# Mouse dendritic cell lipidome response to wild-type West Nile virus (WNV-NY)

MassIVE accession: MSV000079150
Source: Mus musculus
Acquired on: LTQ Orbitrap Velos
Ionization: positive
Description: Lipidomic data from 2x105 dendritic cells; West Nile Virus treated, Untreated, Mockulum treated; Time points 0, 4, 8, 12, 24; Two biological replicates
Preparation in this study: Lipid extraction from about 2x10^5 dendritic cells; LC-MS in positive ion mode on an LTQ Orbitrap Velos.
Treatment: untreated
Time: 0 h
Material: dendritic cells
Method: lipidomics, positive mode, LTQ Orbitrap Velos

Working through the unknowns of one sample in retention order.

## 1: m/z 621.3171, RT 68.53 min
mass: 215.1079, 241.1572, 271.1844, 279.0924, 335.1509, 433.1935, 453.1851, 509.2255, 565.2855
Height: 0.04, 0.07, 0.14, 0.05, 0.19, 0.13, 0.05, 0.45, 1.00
annotation: -, C10H26O4P+, -, C11H21O4P2+, -, C20H35O6P2+, -, C26H39O6P2+, C30H47O6P2+ (loss of C3H4O)
Result: C33H51O7P2+; most likely C33H50O7P2 as [M+H]+. No structure assigned. Class: Benzene and substituted derivatives. This scan alone may not settle the call. (p = 0.89).
Ranked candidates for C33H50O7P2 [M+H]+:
- CC(C)(C)c1ccc(OP2OCC3(CO2)COP(=O)(Oc2ccc(C(C)(C)C)cc2C(C)(C)C)OC3)c(C(C)(C)C)c1, p=29%
- CC(C)(C)c1ccc(OP2(=O)OCC3(CO2)COP(=O)(c2ccc(C(C)(C)C)cc2C(C)(C)C)OC3)c(C(C)(C)C)c1 (in silico), p=3%
- other, p=68%

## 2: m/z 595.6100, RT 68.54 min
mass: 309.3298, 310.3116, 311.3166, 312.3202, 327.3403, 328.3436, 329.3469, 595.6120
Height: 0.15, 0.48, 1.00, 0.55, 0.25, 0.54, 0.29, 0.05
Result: Composition C38H77N2O2+; not identified further. Class: Fatty Acyls. The selected precursor is its M+2 isotope peak. (p = 0.92)

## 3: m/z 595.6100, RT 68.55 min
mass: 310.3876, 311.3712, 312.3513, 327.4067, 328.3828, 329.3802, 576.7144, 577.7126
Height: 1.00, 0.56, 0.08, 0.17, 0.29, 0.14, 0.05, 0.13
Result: Composition C38H77N2O2+; not identified further. The selected precursor is its M+2 isotope peak.

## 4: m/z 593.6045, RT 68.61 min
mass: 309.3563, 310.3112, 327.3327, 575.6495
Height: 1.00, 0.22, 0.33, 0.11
annotation: C22H45+, C20H40NO+, C21H43O2+, -
Result: Tentative composition C38H77N2O2+. (p = 0.51)

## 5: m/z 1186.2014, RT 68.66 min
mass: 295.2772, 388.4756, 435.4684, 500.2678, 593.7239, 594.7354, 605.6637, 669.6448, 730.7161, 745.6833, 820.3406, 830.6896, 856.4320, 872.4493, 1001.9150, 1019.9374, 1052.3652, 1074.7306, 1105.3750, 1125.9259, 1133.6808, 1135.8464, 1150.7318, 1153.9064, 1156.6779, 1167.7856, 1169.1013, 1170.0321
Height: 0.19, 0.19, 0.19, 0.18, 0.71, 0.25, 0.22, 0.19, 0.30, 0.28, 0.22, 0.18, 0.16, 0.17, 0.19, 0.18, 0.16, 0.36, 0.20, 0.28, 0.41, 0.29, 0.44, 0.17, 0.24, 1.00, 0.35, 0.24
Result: Tentative composition C76H153N4O4+. Another ion of the same compound would help confirm this. Some main peaks are unassigned, so the spectrum may be mixed.

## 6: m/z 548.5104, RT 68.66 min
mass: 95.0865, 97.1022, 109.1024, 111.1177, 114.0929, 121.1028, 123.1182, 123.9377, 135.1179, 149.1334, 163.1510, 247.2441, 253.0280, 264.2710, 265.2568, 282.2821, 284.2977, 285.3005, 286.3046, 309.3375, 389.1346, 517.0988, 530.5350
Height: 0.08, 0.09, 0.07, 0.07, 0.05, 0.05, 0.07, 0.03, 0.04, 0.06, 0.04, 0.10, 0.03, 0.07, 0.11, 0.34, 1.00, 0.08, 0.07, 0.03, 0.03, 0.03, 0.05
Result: Formula candidates: C35H66NO3+, score 0.35. Fragments with one fitting formula: 121.1028 C9H13+, 111.1177 C8H15+, 97.1022 C7H13+.

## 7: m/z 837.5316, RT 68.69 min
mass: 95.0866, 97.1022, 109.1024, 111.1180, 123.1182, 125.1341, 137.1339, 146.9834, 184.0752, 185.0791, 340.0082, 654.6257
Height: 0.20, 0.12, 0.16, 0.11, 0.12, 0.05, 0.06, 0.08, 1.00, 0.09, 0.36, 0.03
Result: Fragments with one fitting formula: 125.1341 C9H17+, 111.1180 C8H15+, 97.1022 C7H13+.

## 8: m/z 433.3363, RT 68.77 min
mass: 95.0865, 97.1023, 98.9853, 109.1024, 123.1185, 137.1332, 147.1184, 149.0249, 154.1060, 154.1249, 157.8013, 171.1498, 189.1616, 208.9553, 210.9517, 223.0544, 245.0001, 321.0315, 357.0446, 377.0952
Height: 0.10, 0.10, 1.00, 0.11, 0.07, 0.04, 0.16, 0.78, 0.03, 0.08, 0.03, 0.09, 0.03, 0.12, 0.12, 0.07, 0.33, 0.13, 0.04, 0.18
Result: Fragments with one fitting formula: 123.1185 C9H15+, 97.1023 C7H13+.

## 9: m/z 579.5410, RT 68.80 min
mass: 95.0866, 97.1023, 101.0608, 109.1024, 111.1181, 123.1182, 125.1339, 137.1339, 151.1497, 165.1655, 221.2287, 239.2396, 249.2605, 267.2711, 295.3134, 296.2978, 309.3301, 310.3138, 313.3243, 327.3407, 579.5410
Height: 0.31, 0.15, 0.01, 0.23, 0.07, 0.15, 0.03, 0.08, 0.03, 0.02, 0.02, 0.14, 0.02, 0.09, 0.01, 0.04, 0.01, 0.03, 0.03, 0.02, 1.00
annotation: C7H11+, C7H13+, -, C8H13+, C8H15+, C9H15+, C9H17+, C10H17+, C11H19+, C12H21+, C16H29+, C16H31O+, C18H33+, C18H35O+, -, -, -, -, -, -, C37H71O4+ (precursor)
Result: Tentative composition C37H71O4+.

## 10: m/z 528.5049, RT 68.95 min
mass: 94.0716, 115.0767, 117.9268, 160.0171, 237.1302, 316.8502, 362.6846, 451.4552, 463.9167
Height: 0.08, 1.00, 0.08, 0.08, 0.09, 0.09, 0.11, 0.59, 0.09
annotation: -, C6H11O2+, -, -, -, -, -, C30H59O2+ (loss of C2H7NO2), -
Result: Tentative composition C32H66NO4+. This scan alone may not settle the call. (p = 0.72)

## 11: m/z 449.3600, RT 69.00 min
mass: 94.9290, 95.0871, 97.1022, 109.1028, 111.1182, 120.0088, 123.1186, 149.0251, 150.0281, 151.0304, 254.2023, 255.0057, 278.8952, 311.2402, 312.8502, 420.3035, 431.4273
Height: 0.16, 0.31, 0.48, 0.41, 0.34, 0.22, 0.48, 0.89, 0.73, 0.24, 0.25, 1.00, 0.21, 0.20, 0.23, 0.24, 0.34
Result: Fragments with one fitting formula: 123.1186 C9H15+, 111.1182 C8H15+, 109.1028 C8H13+, 97.1022 C7H13+, 95.0871 C7H11+.

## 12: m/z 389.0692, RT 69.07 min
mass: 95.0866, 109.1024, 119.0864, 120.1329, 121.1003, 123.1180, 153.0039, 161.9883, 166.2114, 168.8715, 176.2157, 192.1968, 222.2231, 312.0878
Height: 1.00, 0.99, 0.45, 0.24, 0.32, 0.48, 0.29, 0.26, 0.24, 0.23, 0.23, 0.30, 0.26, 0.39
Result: Formula candidates: C13H18NaO12+, score 0.24.

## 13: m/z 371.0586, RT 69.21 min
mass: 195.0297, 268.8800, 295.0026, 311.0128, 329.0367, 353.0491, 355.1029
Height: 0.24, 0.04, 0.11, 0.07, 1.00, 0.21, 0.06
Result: Formula candidates: C14H15N2O8S+, score 0.10. Mass differences fit H2O to 353.0491.

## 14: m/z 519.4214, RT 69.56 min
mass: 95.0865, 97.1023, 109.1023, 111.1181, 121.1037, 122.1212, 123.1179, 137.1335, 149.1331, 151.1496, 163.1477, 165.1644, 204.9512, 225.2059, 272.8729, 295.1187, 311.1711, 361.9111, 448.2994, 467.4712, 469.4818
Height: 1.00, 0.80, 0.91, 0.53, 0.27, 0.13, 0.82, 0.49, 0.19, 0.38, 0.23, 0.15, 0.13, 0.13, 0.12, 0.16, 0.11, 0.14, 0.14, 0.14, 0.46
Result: Formula candidates: C36H55O2+, score 0.36; C31H55N2O4+, score 0.12. Fragments with one fitting formula: 121.1037 C9H13+, 111.1181 C8H15+, 97.1023 C7H13+.

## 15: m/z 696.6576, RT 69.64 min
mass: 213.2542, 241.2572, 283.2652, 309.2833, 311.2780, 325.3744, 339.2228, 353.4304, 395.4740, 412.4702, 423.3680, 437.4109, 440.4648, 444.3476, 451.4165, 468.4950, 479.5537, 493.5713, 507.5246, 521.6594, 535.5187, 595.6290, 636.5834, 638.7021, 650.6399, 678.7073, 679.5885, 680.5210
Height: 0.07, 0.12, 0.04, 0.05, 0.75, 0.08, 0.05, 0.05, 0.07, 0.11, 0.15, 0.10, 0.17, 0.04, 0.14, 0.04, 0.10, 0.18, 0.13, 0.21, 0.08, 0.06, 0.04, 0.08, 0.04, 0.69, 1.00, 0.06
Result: Composition C43H86NO5+; not identified further. This scan alone may not settle the call.

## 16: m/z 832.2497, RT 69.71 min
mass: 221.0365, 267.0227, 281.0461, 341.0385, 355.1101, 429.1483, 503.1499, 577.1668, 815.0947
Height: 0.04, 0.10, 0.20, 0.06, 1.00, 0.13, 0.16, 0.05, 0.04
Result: Likely siloxane background ion. This scan alone may not settle the call. (p = 0.93)

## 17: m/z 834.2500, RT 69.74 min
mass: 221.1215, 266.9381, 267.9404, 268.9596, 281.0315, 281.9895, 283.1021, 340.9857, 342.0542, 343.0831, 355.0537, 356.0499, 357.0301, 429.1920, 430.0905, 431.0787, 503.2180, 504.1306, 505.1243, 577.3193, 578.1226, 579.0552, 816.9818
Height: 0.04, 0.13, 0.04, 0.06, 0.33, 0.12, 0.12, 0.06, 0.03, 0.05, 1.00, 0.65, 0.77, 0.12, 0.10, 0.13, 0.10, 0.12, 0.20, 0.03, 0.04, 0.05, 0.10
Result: Likely siloxane background ion. This scan alone may not settle the call. (p = 0.93)

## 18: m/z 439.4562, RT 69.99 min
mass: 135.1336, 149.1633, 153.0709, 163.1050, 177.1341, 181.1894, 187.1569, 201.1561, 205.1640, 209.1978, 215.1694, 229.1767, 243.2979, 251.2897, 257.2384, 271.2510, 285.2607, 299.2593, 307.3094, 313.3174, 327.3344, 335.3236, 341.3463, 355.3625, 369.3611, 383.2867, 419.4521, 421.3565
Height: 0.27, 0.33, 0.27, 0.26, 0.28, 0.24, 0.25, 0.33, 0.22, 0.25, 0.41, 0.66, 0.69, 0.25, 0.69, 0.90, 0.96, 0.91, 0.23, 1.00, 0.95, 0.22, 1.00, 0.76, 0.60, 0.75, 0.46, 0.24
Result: Composition C29H59O2+; not identified further. This scan alone may not settle the call. Some main peaks are unassigned, so the spectrum may be mixed.

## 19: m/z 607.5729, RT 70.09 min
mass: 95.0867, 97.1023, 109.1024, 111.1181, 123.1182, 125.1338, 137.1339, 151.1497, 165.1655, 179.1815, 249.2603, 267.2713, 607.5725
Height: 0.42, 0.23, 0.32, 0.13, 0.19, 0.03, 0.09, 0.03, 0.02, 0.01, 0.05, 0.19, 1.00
annotation: C7H11+, C7H13+, C8H13+, C8H15+, C9H15+, C9H17+, C10H17+, C11H19+, C12H21+, -, C18H33+, C18H35O+, C39H75O4+ (precursor)
Result: Composition C39H75O4+; not identified further. Class: Glycerolipids. (p = 1.00)
